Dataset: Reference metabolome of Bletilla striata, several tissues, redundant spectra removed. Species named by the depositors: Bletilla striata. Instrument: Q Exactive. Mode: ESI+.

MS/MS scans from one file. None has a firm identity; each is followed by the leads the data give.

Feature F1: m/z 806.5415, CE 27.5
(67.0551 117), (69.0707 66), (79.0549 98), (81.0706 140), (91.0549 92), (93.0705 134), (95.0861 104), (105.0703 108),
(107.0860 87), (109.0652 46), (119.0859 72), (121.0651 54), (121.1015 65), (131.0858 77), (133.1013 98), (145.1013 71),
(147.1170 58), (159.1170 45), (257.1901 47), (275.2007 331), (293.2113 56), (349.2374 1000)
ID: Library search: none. Formula: undetermined. Low-mass fragments fit 147.1170 C11H15+, 145.1013 C11H13+, 133.1013 C10H13+, 131.0858 C10H11+, 121.1015 C9H13+, 121.0651 C8H9O+, 119.0859 C9H11+, 107.0860 C8H11+, 105.0703 C8H9+, 95.0861 C7H11+, 93.0705 C7H9+, 91.0549 C7H7+, 81.0706 C6H9+, 79.0549 C6H7+.

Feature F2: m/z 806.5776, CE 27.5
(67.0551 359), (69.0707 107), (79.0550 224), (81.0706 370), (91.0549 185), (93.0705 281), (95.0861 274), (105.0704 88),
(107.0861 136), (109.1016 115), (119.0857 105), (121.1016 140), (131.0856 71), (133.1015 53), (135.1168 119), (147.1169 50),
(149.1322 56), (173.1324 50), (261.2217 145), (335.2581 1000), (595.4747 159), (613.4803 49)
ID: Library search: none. Formula: undetermined. Low-mass fragments fit 135.1168 C10H15+, 133.1015 C10H13+, 131.0856 C10H11+, 121.1016 C9H13+, 119.0857 C9H11+, 109.1016 C8H13+, 107.0861 C8H11+, 105.0704 C8H9+, 95.0861 C7H11+, 93.0705 C7H9+, 91.0549 C7H7+, 81.0706 C6H9+, 79.0550 C6H7+. Commonly read as 91.0549 (benzyl or tropylium), though other structures fit.

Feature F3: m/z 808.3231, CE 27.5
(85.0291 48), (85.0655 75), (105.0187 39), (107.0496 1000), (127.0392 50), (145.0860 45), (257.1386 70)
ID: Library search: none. Formula: undetermined. Low-mass fragments fit 107.0496 C7H7O+, 85.0655 C5H9O+.
